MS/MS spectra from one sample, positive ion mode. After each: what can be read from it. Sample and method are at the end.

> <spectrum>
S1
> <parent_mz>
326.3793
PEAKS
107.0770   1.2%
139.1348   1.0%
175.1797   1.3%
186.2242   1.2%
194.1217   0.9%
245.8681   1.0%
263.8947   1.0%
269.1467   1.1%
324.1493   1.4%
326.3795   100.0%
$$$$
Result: Best ion formula, uncertain: C22H48N+. This scan alone may not settle the call. Eluted at 5.6 min.

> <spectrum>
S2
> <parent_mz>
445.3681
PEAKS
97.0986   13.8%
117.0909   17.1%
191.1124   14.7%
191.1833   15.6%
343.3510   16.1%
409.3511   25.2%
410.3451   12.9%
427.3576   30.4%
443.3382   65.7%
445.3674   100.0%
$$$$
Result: Best ion formula, uncertain: C29H49O3+. Eluted at 5.6 min.

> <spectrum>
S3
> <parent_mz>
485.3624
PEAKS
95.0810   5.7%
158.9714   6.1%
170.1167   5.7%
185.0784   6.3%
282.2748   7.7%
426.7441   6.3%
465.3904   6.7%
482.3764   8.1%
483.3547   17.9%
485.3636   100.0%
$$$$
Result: Best ion formula, uncertain: C29H50NaO4+. Another ion of the same compound would help confirm this. Eluted at 5.6 min.

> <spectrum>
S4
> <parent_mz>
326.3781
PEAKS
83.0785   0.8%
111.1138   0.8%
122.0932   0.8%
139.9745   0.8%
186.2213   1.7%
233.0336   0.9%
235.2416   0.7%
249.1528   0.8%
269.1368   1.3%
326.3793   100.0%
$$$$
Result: [M]+ of C22H48N; a weak lead is Didecyl-dimethylammonium, CCCCCCCCCC[N+](C)(C)CCCCCCCCCC or something close to it. Eluted at 5.6 min.

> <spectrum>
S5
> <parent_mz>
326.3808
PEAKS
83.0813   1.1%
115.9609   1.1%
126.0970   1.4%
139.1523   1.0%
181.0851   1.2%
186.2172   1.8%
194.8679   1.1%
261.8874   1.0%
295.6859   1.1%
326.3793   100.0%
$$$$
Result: Best ion formula, uncertain: C22H48N+. This scan alone may not settle the call. Eluted at 5.7 min.

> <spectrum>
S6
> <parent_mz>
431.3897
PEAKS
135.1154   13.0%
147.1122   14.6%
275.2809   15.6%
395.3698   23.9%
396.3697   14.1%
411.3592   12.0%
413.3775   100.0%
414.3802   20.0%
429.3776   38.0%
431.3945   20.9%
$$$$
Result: Best ion formula, uncertain: C29H51O2+. Eluted at 5.7 min.

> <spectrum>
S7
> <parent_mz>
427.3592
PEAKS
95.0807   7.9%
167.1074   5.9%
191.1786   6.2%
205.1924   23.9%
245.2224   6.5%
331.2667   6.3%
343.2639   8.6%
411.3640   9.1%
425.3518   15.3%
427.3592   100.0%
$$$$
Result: Best ion formula, uncertain: C29H47O2+. This scan alone may not settle the call. Eluted at 5.7 min.

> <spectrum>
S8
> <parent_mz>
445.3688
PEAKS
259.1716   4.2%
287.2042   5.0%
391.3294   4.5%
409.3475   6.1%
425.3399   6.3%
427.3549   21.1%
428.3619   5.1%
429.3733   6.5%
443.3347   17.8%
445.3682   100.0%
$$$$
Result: Best ion formula, uncertain: C29H49O3+. Eluted at 5.7 min.

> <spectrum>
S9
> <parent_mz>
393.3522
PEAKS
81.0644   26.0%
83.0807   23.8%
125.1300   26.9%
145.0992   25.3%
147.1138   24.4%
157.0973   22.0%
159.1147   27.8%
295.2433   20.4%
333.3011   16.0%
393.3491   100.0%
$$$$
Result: Best ion formula, uncertain: C29H45+. Eluted at 5.8 min.

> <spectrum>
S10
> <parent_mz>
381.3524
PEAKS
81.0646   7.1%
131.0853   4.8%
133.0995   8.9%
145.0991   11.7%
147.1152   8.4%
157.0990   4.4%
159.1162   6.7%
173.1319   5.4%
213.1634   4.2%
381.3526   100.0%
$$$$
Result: Best ion formula, uncertain: C28H45+. This scan alone may not settle the call. (p = 0.76). Eluted at 5.8 min.
Peaks:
  131.0853 C10H11+
  133.0995 C10H13+
  145.0991 C11H13+
  147.1152 C11H15+
  157.0990 C12H13+
  159.1162 C12H15+
  173.1319 C13H17+
  213.1634 C16H21+
  381.3526 C28H45+ (precursor)

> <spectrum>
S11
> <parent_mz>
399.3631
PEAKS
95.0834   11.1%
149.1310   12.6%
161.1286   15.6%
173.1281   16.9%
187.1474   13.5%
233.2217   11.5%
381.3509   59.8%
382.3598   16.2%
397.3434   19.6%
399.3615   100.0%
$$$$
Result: Best ion formula, uncertain: C28H47O+. (p = 0.84). Eluted at 5.8 min.
Chance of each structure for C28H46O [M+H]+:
  Dihydrotachysterol, CC1CCC(O)CC1=CC=C1CCCC2(C)C1CCC2C(C)C=CC(C)C(C)C, p=0.25
  fecosterol, C=C(CCC(C)C1CCC2C3=C(CCC21C)C1(C)CCC(O)CC1CC3)C(C)C, p=0.07
  episterol, C=C(CCC(C)C1CCC2C3=CCC4CC(O)CCC4(C)C3CCC21C)C(C)C, p=0.06
  ergosta-5,7-dien-3betabeta-ol, CC(C)C(C)CCC(C)C1CCC2C3=CC=C4CC(O)CCC4(C)C3CCC21C, p=0.06
  19-methyl-9,10-seco-5,7,10(19)-cholestatrien-3-ol, CC=C1CCC(O)CC1=CC=C1CCCC2(C)C1CCC2C(C)CCCC(C)C, p=0.04
  something else, p=0.52
Peaks:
  149.1310 C11H17+
  187.1474 C14H19+
  381.3509 C28H45+
  399.3615 C28H47O+ (precursor)

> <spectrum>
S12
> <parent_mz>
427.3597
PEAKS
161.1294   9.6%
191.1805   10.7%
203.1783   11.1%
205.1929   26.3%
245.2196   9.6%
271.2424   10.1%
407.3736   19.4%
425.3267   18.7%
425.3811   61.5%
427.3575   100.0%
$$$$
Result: Best ion formula, uncertain: C29H47O2+. Eluted at 5.9 min.

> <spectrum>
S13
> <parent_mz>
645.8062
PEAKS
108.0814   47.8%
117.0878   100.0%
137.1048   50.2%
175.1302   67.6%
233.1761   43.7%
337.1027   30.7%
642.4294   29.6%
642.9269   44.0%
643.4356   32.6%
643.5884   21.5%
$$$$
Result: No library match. No confident formula. By mass alone: 108.0814 C7H10N+. Eluted at 5.9 min.

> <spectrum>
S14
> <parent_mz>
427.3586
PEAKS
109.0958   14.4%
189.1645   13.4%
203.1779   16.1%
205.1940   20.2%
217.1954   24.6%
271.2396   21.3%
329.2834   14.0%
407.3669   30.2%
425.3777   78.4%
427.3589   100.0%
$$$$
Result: Likely formula C29H46O2 ([M+H]+, ion C29H47O2+). Eluted at 5.9 min.

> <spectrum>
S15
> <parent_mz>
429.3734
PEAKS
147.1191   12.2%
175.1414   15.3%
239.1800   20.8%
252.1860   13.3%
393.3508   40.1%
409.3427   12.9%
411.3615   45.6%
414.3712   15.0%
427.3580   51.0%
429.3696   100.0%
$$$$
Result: Best ion formula, uncertain: C29H49O2+. Eluted at 6.0 min.

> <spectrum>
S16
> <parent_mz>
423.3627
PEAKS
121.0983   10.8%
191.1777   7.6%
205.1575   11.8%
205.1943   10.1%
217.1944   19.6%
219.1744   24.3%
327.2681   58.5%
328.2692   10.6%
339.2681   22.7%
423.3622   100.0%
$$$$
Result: Likely formula C30H46O ([M+H]+, ion C30H47O+). (p = 0.84). Eluted at 6.0 min.
Peaks:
  191.1777 C14H23+
  205.1575 C14H21O+
  205.1943 C15H25+
  217.1944 C16H25+
  219.1744 C15H23O+
  327.2681 C23H35O+
  339.2681 C24H35O+
  423.3622 C30H47O+ (precursor)

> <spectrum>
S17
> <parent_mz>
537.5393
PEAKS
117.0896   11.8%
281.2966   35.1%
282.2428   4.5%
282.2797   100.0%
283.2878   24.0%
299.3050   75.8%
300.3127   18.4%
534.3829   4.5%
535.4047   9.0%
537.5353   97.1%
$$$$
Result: [M+H]+ of C34H68N2O2; a weak lead is N-[2-(hexadecanoylamino)ethyl]hexadecanamide, CCCCCCCCCCCCCCCC(=O)NCCNC(=O)CCCCCCCCCCCCCCC or something close to it. This scan alone may not settle the call. (p = 0.60). Eluted at 6.0 min.
Chance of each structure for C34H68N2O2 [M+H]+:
  N-[2-(hexadecanoylamino)ethyl]hexadecanamide, CCCCCCCCCCCCCCCC(=O)NCCNC(=O)CCCCCCCCCCCCCCC, p=0.60
  something else, p=0.40
Peaks:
  117.0896 C6H13O2+
  281.2966 C18H37N2+
  282.2428 C17H32NO2+
  282.2797 C18H36NO+
  299.3050 C18H39N2O+
  537.5353 C34H69N2O2+ (precursor)

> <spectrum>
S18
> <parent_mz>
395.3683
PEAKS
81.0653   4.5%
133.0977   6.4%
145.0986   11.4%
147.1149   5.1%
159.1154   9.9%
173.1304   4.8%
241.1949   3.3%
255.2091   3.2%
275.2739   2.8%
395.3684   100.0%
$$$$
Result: Best ion formula, uncertain: C29H47+. Likely class: Steroids and steroid derivatives. (p = 0.88). Eluted at 6.0 min.
Chance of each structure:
  Ikshusterol, CCC(CCC(C)C1CCC2C3C(O)C=C4CC(O)CCC4(C)C3CCC12C)C(C)C as [M+H-2H2O]+, p=0.19
  Stigmast-4-ene-3,6-diol, CCC(CCC(C)C1CCC2C3CC(O)C4=CC(O)CCC4(C)C3CCC12C)C(C)C as [M+H-2H2O]+, p=0.04
  CCC(CCC(C)C1CCC2C3C=CC4=CC=CCC4(C)C3CCC12C)C(C)C as [M+H]+, p=0.04
  something else, p=0.73
Peaks:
  147.1149 C11H15+
  159.1154 C12H15+
  173.1304 C13H17+
  241.1949 C18H25+
  255.2091 C19H27+
  275.2739 C20H35+
  395.3684 C29H47+ (precursor)

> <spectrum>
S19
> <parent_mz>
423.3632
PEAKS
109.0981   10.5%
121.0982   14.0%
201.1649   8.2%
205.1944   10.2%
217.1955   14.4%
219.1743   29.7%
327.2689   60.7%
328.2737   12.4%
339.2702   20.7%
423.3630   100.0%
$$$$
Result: Likely formula C30H46O ([M+H]+, ion C30H47O+). (p = 0.84). Eluted at 6.0 min.
Peaks:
  201.1649 C15H21+
  205.1944 C15H25+
  217.1955 C16H25+
  219.1743 C15H23O+
  327.2689 C23H35O+
  339.2702 C24H35O+
  423.3630 C30H47O+ (precursor)

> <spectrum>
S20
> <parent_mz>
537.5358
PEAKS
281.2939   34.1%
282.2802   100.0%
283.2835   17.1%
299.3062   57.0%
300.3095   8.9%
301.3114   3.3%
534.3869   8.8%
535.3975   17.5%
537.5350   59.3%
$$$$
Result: [M+H]+ of C34H68N2O2; a weak lead is N-[2-(hexadecanoylamino)ethyl]hexadecanamide, CCCCCCCCCCCCCCCC(=O)NCCNC(=O)CCCCCCCCCCCCCCC or something close to it. (p = 0.65). Eluted at 6.0 min.
Chance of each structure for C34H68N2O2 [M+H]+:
  N-[2-(hexadecanoylamino)ethyl]hexadecanamide, CCCCCCCCCCCCCCCC(=O)NCCNC(=O)CCCCCCCCCCCCCCC, p=0.65
  something else, p=0.35
Peaks:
  281.2939 C18H37N2+
  282.2802 C18H36NO+
  299.3062 C18H39N2O+
  537.5350 C34H69N2O2+ (precursor)

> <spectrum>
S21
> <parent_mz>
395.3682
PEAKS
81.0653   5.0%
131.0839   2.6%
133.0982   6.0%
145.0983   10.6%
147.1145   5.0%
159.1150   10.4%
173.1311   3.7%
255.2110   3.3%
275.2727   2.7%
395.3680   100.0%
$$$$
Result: Best ion formula, uncertain: C29H47+. (p = 0.88). Eluted at 6.0 min.
Chance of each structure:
  Ikshusterol, CCC(CCC(C)C1CCC2C3C(O)C=C4CC(O)CCC4(C)C3CCC12C)C(C)C as [M+H-2H2O]+, p=0.19
  Stigmast-4-ene-3,6-diol, CCC(CCC(C)C1CCC2C3CC(O)C4=CC(O)CCC4(C)C3CCC12C)C(C)C as [M+H-2H2O]+, p=0.04
  CCC(CCC(C)C1CCC2C3C=CC4=CC=CCC4(C)C3CCC12C)C(C)C as [M+H]+, p=0.04
  something else, p=0.73
Peaks:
  131.0839 C10H11+
  147.1145 C11H15+
  159.1150 C12H15+
  173.1311 C13H17+
  255.2110 C19H27+
  275.2727 C20H35+
  395.3680 C29H47+ (precursor)

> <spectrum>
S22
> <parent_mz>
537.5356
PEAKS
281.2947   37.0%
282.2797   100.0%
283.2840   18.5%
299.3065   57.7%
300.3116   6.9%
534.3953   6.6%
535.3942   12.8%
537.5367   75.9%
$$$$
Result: [M+H]+ of C34H68N2O2; a weak lead is N-[2-(hexadecanoylamino)ethyl]hexadecanamide, CCCCCCCCCCCCCCCC(=O)NCCNC(=O)CCCCCCCCCCCCCCC or something close to it. (p = 0.66). Eluted at 6.0 min.
Chance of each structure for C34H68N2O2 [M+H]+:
  N-[2-(hexadecanoylamino)ethyl]hexadecanamide, CCCCCCCCCCCCCCCC(=O)NCCNC(=O)CCCCCCCCCCCCCCC, p=0.66
  something else, p=0.34
Peaks:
  281.2947 C18H37N2+
  282.2797 C18H36NO+
  299.3065 C18H39N2O+
  537.5367 C34H69N2O2+ (precursor)

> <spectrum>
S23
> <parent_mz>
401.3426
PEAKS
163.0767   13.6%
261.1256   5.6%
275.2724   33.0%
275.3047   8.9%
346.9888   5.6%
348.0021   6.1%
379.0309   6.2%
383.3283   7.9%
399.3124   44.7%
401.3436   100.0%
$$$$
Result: Best ion formula, uncertain: C27H45O2+. Eluted at 6.1 min.

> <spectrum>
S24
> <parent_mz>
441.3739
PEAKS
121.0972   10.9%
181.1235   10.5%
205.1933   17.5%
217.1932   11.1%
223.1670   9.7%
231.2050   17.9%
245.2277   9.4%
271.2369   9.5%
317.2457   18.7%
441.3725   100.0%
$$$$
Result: Best ion formula, uncertain: C30H49O2+. Eluted at 6.1 min.

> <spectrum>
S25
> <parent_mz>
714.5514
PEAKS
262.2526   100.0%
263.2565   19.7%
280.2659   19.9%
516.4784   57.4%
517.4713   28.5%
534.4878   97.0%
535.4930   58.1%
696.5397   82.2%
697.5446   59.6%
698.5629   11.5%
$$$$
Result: A weak lead: HexCer 34:2;O3, C40H75NO9, [M+H]+. (p = 0.59). Eluted at 6.1 min.
Peaks:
  262.2526 C18H32N+
  516.4784 C34H62NO2+
  517.4713 C38H61+
  534.4878 C34H64NO3+
  696.5397 C40H74NO8+

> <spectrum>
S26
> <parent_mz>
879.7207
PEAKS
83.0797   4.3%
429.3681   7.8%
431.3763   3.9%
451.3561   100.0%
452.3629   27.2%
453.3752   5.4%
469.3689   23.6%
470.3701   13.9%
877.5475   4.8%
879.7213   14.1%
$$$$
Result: Best ion formula, uncertain: C58H96NaO4+. Likely class: Steroids and steroid derivatives. (p = 0.88). Eluted at 6.1 min.
Peaks:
  453.3752 C31H49O2+
  469.3689 C31H49O3+
  879.7213 C58H96NaO4+ (precursor)

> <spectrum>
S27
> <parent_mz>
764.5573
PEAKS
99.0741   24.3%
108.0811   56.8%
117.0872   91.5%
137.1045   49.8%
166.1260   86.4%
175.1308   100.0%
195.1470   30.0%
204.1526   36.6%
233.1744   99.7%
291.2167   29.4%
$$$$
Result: A weak lead: HexCer 36:2;O3, C42H79NO9, [M+Na]+. Another ion of the same compound would help confirm this. (p = 0.60). Eluted at 6.2 min.
Peaks:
  108.0811 C7H10N+
  175.1308 C9H19O3+
  233.1744 C12H25O4+
  291.2167 C15H31O5+

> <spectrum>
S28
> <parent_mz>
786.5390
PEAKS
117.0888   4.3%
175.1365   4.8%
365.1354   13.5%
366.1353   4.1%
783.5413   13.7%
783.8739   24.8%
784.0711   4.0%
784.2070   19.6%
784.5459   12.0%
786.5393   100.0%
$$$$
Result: Best ion formula, uncertain: C46H77NO7P+. Another ion of the same compound would help confirm this. Eluted at 6.2 min.

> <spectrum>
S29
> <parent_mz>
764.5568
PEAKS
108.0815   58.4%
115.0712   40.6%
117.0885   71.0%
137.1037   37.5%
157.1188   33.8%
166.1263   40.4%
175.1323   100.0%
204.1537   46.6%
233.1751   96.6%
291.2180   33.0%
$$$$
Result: Best ion formula, uncertain: C42H79NNaO9+. Another ion of the same compound would help confirm this. Some main peaks are unassigned, so the spectrum may be mixed. Eluted at 6.2 min.

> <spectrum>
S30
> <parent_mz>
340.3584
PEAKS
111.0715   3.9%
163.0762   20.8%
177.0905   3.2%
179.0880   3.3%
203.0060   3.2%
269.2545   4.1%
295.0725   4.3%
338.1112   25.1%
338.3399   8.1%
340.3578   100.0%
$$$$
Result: Best ion formula, uncertain: C22H46NO+. This scan alone may not settle the call. Eluted at 6.3 min.

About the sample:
Species: Homo sapiens
MS platform: maXis
Sample metadata: material: skin; clinical group: healthy
Data set: DrugMetabolism
Keywords: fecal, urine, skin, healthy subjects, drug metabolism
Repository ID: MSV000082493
